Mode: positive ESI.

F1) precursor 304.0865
82.0653 9 C5H8N+
84.0810 6 C5H10N+
88.0394 59 C3H6NO2+
91.0543 7 C7H7+
96.0807 12 C6H10N+
115.0543 5 C9H7+
117.0698 4
125.0154 4 C7H6Cl+
142.0863 90 C7H12NO2+
151.0311 23 C9H8Cl+
155.0858 6 C12H11+
163.0307 3
168.0580 3
169.0654 4
169.1013 4 C13H13+
172.1120 20 C12H14N+
191.0620 7 C12H12Cl+
208.0889 59 C12H15ClN+ (C2H5ClO2 lost)
232.1328 4
244.0656 96 C12H16Cl2N+ (C2H4O2 lost)
250.0996 3
263.1283 6
268.1095 25 C14H19ClNO2+ (HCl lost)
286.1483 3
304.0867 100 C14H20Cl2NO2+ precursor
Likely formula C14H19Cl2NO2 ([M+H]+, ion C14H20Cl2NO2+). Retention time: 6.8 min.

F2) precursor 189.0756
88.9525 4
99.0076 100 C4H3O3+ (C4H10O2 lost)
105.0698 4
117.0184 20 C4H5O4+ (C4H8O lost)
143.0856 4
157.0489 3
161.0966 4
171.0810 4
Likely formula C8H12O5 ([M+H]+, ion C8H13O5+). Retention time: 6.8 min.

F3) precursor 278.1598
99.0076 21 C4H3O3+
100.0407 5
113.9869 5
117.0184 28 C4H5O4+
135.9772 5
157.0495 28
158.0532 15
189.0758 100 C8H13O5+ (C4H11NO lost)
233.1279 9
260.1669 7
260.2012 7
261.1333 20 C12H21O6+ (NH3 lost)
Likely formula C12H20O6 ([M+NH4]+, ion C12H24NO6+). Retention time: 6.8 min.

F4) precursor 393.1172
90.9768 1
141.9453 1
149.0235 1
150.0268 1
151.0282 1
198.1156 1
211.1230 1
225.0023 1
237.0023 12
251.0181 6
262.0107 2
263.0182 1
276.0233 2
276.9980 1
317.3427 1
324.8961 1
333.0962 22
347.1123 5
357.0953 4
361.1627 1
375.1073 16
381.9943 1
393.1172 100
Neutral losses: H2O to 375.1073, 2 H2O to 357.0953, CH2O2 to 347.1123, C2H4O2 to 333.0962. Ranked ion formulas (unconfirmed): C20H20ClF2N2O2+ (86% of fragment height). If right, neutral C20H19ClF2N2O2, [M+H]+. Assuming C20H20ClF2N2O2+: main product ions: 375.1073 C20H18ClF2N2O+, 357.0953 C20H16ClF2N2+, 347.1123 C19H18ClF2N2+, 333.0962 C18H16ClF2N2+, 276.9980 C13H4ClF2N2O+, 276.0233 C14H8ClFNO2+, 263.0182 C13H6ClF2N2+, 251.0181 C12H6ClF2N2+, 237.0023 C11H4ClF2N2+, 225.0023 C10H4ClF2N2+, 211.1230 C14H15N2+. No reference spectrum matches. Retention time: 7.1 min.

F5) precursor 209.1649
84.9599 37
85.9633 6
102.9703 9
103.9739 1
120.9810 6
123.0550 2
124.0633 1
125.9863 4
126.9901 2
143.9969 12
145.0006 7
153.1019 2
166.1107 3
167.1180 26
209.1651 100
Likely formula C12H20N2O ([M+H]+, ion C12H21N2O+). Retention time: 7.4 min.

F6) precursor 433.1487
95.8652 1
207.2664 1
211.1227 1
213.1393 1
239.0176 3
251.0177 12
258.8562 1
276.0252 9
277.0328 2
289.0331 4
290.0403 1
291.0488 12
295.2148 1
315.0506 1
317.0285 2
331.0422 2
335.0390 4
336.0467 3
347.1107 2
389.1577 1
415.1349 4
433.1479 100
Ranked ion formulas (unconfirmed): C22H30BrN2O2+ (80% of fragment height). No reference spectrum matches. Retention time: 7.7 min.

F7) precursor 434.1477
81.0699 7 C6H9+
83.0855 5 C6H11+
95.0855 9 C7H11+
97.1012 5 C7H13+
108.0114 3
109.1013 10 C8H13+
121.1007 3
123.1163 11
126.0220 80
137.1328 4
150.8658 3
161.1329 3
235.0032 3
273.2564 3
291.2670 6
297.7822 3
416.2836 26
434.1476 100 C25H21N3NaO3+ precursor
[M+Na]+ of C25H21N3O3, probably Coelenteramide, O=C(Cc1ccc(O)cc1)Nc1ncc(-c2ccc(O)cc2)nc1Cc1ccccc1. Likely class: Benzene and substituted derivatives. Another ion of the same compound would help confirm this. Retention time: 8.0 min.

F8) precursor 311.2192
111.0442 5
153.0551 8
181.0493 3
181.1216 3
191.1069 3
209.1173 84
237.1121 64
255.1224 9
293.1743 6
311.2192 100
Fragments with one fitting formula: 111.0442 C6H7O2+. No formula scored well. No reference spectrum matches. Retention time: 9.3 min.

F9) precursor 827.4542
160.1022 4
277.9012 4
337.8577 5
501.6833 4
561.6638 4
614.5892 4
723.4045 27 C40H60NaO10+
809.4426 13 C44H66NaO12+ (H2O lost)
827.4557 100 C44H68NaO13+ precursor
[M+Na]+ of C44H68O13; best candidate, uncertain: Okadaic acid, C=C1C(O)C2OC3(CCC(C=CC(C)C4CC(C)=CC5(OC(CC(C)(O)C(=O)O)CCC5O)O4)O3)CCC2OC1C(O)CC(C)C1OC2(CCCCO2)CCC1C. Likely class: Organooxygen compounds. Retention time: 10.0 min.
Chance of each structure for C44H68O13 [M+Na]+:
- Okadaic acid, C=C1C(O)C2OC3(CCC(C=CC(C)C4CC(C)=CC5(OC(CC(C)(O)C(=O)O)CCC5O)O4)O3)CCC2OC1C(O)CC(C)C1OC2(CCCCO2)CCC1C (53%)
- dinophysistoxin 2, C=C1C(O)C2OC3(CCC(C=CC(C)C4CC(C)=CC5(OC(CC(C)(O)C(=O)O)CCC5O)O4)O3)CCC2OC1C(O)CC(C)C1CCCC2(OCCCC2C)O1 (5%)
- other (42%)

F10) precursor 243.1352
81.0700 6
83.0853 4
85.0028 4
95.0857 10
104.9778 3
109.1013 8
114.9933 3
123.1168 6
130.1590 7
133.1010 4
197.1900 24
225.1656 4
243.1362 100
Fragments with one fitting formula: 133.1010 C10H13+, 123.1168 C9H15+, 109.1013 C8H13+, 95.0857 C7H11+, 83.0853 C6H11+, 81.0700 C6H9+. No formula scored well. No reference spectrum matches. Retention time: 10.2 min.

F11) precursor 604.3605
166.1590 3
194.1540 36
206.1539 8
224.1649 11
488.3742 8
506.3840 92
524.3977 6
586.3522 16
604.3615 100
Neutral losses: H2O to 586.3522, H3PO4 to 506.3840. Ranked ion formulas (unconfirmed): C31H55ClNO8+ (83% of fragment height). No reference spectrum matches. Retention time: 10.3 min.

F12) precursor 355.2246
81.0701 21 C6H9+
83.0857 25 C6H11+
85.0651 8 C5H9O+
90.9767 7
95.0855 41 C7H11+
97.1013 17 C7H13+
98.9843 11 H4O4P+
101.0960 13 C6H13O+
107.0857 13 C8H11+
109.1012 100 C8H13+
119.0854 7 C9H11+
121.1009 15 C9H13+
123.1168 32 C9H15+
135.1170 11 C10H15+
137.1325 22 C10H17+
143.0104 8 C2H8O5P+
149.1325 23 C11H17+
151.1482 35 C11H19+
163.1483 9 C12H19+
177.1638 7 C13H21+
199.0728 36 C6H16O5P+
255.1357 11 C10H24O5P+
287.1597 14
291.2683 13
308.8991 8
309.2209 10
337.2731 12
355.2268 21 C16H36O6P+ precursor
Likely formula C16H35O6P ([M+H]+, ion C16H36O6P+). Retention time: 10.4 min.
Chance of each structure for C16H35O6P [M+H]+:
- CCCCOCCOP(=O)(OCCCC)OCCOCCCC (in silico) (21%)
- other (79%)

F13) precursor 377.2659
81.0608 2
81.0699 3 C6H9+
83.0494 4 C5H7O+
95.0847 2 C7H11+
99.0802 2 C6H11O+
107.0854 3 C8H11+
109.1014 3 C8H13+
121.1016 2 C9H13+
123.0805 2 C8H11O+
133.1012 2 C10H13+
135.1166 2 C10H15+
147.0818 2
147.1168 2 C11H15+
157.1009 2 C12H13+
161.0963 2 C11H13O+
250.1347 2
261.1864 2
289.2489 10 C18H34NaO+ (C3H4O3 lost)
331.0526 3
339.3060 2
359.0470 2
359.2547 9 C21H36NaO3+ (H2O lost)
377.2665 100 C21H38NaO4+ precursor
Tentative composition C21H38NaO4+. Retention time: 10.5 min.

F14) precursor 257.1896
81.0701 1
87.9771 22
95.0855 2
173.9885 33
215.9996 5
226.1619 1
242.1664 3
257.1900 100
The ion is C18H25O+. A better scan would help confirm this. Retention time: 10.8 min.

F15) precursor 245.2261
81.0700 44 C6H9+
93.0701 14 C7H9+
95.0855 23 C7H11+
105.0700 19 C8H9+
107.0855 17 C8H11+
109.1012 50 C8H13+
119.0856 17 C9H11+
121.1013 23 C9H13+
123.1168 16 C9H15+
133.1016 10 C10H13+
135.1169 24 C10H15+
137.1323 16 C10H17+
147.1170 13 C11H15+ (C7H14 lost)
149.1322 10 C11H17+ (C7H12 lost)
161.0963 14
161.1326 9 C12H17+ (C6H12 lost)
162.9071 100
163.1479 13 C12H19+ (C6H10 lost)
173.1343 6
175.1483 16 C13H19+ (C5H10 lost)
189.1639 15 C14H21+ (C4H8 lost)
203.1445 8
245.2264 51 C18H29+ precursor
The ion is C18H29+. Retention time: 10.8 min.

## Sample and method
Source given for the study: environmental samples
MS platform: Q Exactive
Run details: method: C18 reverse phase, Q Exactive, positive ESI; extract: solid phase extraction (PPL), methanol; setting: oxycline; material: dissolved organic matter from seawater (PPL extract)
Project: Lab ETNP 2017 and 2018
